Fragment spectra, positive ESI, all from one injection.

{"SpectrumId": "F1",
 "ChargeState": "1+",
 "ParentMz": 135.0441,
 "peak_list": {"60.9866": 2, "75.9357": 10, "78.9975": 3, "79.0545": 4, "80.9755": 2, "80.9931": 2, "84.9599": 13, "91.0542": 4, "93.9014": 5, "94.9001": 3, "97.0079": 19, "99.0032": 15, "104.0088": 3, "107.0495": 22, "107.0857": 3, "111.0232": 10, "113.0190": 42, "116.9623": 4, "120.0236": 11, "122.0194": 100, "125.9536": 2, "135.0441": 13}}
Ion formula C8H7O2+; adduct and structure open. A better scan would help confirm this. Much of the strong signal is not assigned to this ion. Eluted at 0.3 min.

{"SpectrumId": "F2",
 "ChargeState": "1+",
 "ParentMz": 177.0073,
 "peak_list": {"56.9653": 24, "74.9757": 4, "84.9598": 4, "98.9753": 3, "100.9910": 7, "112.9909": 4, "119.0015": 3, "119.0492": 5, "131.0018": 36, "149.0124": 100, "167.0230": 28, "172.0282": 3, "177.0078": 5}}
Reads as calcium adduct ion (CaC4H9O5+). Confidence 0.97. Eluted at 0.3 min.

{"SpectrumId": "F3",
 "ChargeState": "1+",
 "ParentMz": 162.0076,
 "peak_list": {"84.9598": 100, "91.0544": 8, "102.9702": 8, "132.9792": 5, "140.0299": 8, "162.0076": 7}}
Likely inorganic or metal-containing ion. Confidence 0.80. Eluted at 0.3 min.

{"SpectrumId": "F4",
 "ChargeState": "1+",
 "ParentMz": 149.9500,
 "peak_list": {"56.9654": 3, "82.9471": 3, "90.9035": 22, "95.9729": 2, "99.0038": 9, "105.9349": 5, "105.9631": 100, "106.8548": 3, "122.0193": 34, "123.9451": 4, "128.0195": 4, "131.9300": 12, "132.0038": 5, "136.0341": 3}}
Likely inorganic or metal-containing ion. Confidence 0.80. Eluted at 0.3 min.

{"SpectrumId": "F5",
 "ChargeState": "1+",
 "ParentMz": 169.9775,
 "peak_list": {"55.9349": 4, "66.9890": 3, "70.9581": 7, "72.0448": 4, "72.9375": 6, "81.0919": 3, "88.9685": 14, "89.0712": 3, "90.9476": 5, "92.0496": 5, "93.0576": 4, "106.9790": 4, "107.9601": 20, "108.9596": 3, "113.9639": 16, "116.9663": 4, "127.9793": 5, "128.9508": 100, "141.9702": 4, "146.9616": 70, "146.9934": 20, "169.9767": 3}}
Likely inorganic or metal-containing ion. Confidence 0.80. Eluted at 0.3 min.

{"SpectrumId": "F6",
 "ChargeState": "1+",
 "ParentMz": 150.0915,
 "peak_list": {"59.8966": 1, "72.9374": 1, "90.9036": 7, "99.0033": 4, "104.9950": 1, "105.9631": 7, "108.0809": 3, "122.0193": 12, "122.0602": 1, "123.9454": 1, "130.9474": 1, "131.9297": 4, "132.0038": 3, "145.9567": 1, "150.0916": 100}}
Ion formula probably C9H12NO+. Eluted at 0.4 min.

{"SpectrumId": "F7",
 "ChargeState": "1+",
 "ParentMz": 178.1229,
 "peak_list": {"58.0656": [17, "C3H8N+ (C8H8O lost)"], "64.9315": 3, "65.9875": 4, "74.0590": 4, "88.0215": 8, "91.0542": [17, "C7H7+ (C4H9NO lost)"], "103.1436": 4, "119.0490": [54, "C8H7O+ (C3H9N lost)"], "122.9585": 4, "152.8756": 4, "155.1279": 5, "178.1226": [100, "precursor"]}}
Ion formula C11H16NO+; adduct and structure open. A better scan would help confirm this. Confidence 0.98. Eluted at 0.5 min.
Candidates for C11H16NO [M]+, with the chance of each: trimethyl(phenacyl)azanium, C[N+](C)(C)CC(=O)c1ccccc1: 0.22 | (2-formylphenyl)methyl-trimethylazanium, C[N+](C)(C)Cc1ccccc1C=O: 0.10 | trimethyl-(4-methylbenzoyl)azanium, Cc1ccc(C(=O)[N+](C)(C)C)cc1: 0.04 | not listed: 0.64

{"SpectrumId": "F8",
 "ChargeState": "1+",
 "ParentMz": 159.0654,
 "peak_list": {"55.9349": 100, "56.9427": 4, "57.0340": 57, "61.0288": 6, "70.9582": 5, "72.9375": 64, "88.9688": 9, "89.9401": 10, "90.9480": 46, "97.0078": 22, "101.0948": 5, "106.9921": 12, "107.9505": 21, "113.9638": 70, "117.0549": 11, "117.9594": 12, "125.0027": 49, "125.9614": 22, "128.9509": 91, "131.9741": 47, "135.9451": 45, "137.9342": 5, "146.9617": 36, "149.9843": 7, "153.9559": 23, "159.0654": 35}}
Ion formula probably C7H11O4+. A better scan would help confirm this. Much of the strong signal is not assigned to this ion. Eluted at 0.5 min.

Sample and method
Instrument: Q Exactive
Run type: blank
Data set: SEED - Saliva Dataset
Repository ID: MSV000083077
